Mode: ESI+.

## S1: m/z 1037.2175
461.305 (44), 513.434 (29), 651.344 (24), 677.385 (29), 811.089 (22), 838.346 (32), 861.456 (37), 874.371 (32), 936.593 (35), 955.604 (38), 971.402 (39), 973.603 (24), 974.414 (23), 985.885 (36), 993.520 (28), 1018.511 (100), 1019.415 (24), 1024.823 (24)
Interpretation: Tentative composition C48H45O26+. Some main peaks are unassigned, so the spectrum may be mixed. Retention time: 49.9 min. Energy setting: 35.

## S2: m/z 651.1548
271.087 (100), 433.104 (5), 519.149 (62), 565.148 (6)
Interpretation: Tentative formulas, best first: C33H33O10P2+, score 0.27. Retention time: 49.4 min. Energy setting: 35.

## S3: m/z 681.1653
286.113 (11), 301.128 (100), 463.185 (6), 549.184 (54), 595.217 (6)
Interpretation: Tentative formulas, best first: C22H39N2O18P2+, score 0.17. Retention time: 49.7 min. Energy setting: 35.

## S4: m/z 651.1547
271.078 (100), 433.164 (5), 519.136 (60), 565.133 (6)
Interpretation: Tentative formulas, best first: C27H32NaO17+, score 0.13. Retention time: 49.6 min. Energy setting: 35.

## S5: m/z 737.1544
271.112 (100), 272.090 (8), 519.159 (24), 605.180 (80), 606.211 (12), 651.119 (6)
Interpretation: Tentative formulas, best first: C24H39N2O20P2+, score 0.15. Retention time: 49.7 min. Energy setting: 35.

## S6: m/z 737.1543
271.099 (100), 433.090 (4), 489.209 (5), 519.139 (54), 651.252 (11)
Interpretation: Tentative formulas, best first: C24H39N2O20P2+, score 0.18. Retention time: 49.4 min. Energy setting: 35.

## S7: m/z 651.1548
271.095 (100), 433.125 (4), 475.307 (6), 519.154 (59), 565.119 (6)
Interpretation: Tentative formulas, best first: C22H36O20P+, score 0.35. Retention time: 50.1 min. Energy setting: 35.

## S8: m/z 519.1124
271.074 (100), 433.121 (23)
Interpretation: Ion formula C24H23O13+; adduct and structure open. This scan alone may not settle the call. Retention time: 50.1 min. Energy setting: 35.

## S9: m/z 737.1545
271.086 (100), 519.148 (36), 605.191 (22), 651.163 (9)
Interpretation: Tentative formulas, best first: C26H34N4O19P+, score 0.09. Retention time: 49.6 min. Energy setting: 35.

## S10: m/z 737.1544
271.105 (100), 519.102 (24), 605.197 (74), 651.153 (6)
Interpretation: Tentative formulas, best first: C24H39N2O20P2+, score 0.19. Retention time: 49.7 min. Energy setting: 35.

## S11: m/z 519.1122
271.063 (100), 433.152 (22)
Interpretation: Ion formula C24H23O13+; adduct and structure open. This scan alone may not settle the call. Some main peaks are unassigned, so the spectrum may be mixed. Retention time: 50.1 min. Energy setting: 35.

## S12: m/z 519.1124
271.096 (100, C16H15O4+), 272.153 (27), 433.071 (24), 434.060 (9), 475.134 (5)
Interpretation: Tentatively Malonylgenistin, O=C(O)CC(=O)OCC1OC(Oc2cc(O)c3c(=O)c(-c4ccc(O)cc4)coc3c2)C(O)C(O)C1O or a related isomer (C24H22O13, [M+H]+). This scan alone may not settle the call. (p = 0.65). Retention time: 50.2 min. Energy setting: 35.
Ranked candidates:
Malonylgenistin, O=C(O)CC(=O)OCC1OC(Oc2cc(O)c3c(=O)c(-c4ccc(O)cc4)coc3c2)C(O)C(O)C1O as [M+H]+ (9%)
Pelargonidin 3-O-(6-O-malonyl-glucoside), O=C(O)CC(=O)OCC1OC(Oc2cc3c(O)cc(O)cc3[o+]c2-c2ccc(O)cc2)C(O)C(O)C1O as [M]+ (4%)
none of these (87%)

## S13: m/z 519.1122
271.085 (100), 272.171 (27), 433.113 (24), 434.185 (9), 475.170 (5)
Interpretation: Ion formula C24H23O13+; adduct and structure open. This scan alone may not settle the call. Some main peaks are unassigned, so the spectrum may be mixed. Retention time: 50.1 min. Energy setting: 35.

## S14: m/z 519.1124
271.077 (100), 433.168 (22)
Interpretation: Ion formula C24H23O13+; adduct and structure open. This scan alone may not settle the call. Retention time: 50.2 min. Energy setting: 35.

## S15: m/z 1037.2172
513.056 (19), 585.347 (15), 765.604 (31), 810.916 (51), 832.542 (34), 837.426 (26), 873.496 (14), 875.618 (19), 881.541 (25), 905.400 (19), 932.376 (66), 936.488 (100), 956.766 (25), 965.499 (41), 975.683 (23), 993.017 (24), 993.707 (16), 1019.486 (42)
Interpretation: Tentative composition C48H45O26+. Some main peaks are unassigned, so the spectrum may be mixed. Retention time: 50.0 min. Energy setting: 35.

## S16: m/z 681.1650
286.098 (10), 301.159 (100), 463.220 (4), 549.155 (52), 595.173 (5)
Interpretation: Tentative formulas, best first: C24H34N4O17P+, score 0.19. Retention time: 49.8 min. Energy setting: 35.

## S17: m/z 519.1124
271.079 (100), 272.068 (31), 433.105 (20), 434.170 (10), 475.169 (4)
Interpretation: Tentative formulas, best first: C30H22F2KN2S+, score 0.11. Retention time: 50.0 min. Energy setting: 35.

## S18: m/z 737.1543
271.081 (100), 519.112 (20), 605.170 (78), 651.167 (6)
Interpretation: Tentative formulas, best first: C26H34N4O19P+, score 0.11. Retention time: 49.7 min. Energy setting: 35.

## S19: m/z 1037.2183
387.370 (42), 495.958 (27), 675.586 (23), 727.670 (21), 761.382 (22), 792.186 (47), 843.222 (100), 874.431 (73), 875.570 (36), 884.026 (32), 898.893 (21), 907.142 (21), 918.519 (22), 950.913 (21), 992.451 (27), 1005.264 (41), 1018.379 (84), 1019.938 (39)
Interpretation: Tentative composition C48H45O26+. Some main peaks are unassigned, so the spectrum may be mixed. Retention time: 49.9 min. Energy setting: 35.

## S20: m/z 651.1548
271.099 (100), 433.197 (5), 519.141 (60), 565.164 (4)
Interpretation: Tentative formulas, best first: C23H32N4O16P+, score 0.12. Retention time: 49.6 min. Energy setting: 35.

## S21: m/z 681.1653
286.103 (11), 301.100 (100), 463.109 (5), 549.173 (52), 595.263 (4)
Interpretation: Tentative formulas, best first: C24H34N4O17P+, score 0.19. Retention time: 49.7 min. Energy setting: 35.

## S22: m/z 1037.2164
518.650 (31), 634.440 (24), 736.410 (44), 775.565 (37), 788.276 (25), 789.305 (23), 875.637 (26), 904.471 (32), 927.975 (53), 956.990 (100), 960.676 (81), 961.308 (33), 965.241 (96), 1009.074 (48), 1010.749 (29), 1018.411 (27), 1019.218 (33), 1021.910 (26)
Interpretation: Ion formula C48H45O26+; adduct and structure open. Another ion of the same compound would help confirm this. Some main peaks are unassigned, so the spectrum may be mixed. Retention time: 50.1 min. Energy setting: 35.

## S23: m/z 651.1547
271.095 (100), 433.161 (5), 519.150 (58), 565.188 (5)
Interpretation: Tentative formulas, best first: C37H26F3N2O4S+, score 0.23. Retention time: 49.8 min. Energy setting: 35.

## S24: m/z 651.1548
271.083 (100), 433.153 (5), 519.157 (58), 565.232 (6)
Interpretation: Tentative formulas, best first: C23H32N4O16P+, score 0.14. Retention time: 49.8 min. Energy setting: 35.

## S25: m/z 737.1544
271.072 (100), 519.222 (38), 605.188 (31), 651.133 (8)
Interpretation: Tentative formulas, best first: C35H39BrNaO11+, score 0.09. Retention time: 49.6 min. Energy setting: 35.

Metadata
Listed for the study as a whole: Petroselinum crispum, blank sample
Instrument: LTQ-FT (Thermo Fisher Scientific)
Sample metadata: treatment: cultivation shelf grown; organism: Petroselinum crispum; tissue: shoot; cultivar: Paramount
Project: LC-MS analysis of parsley
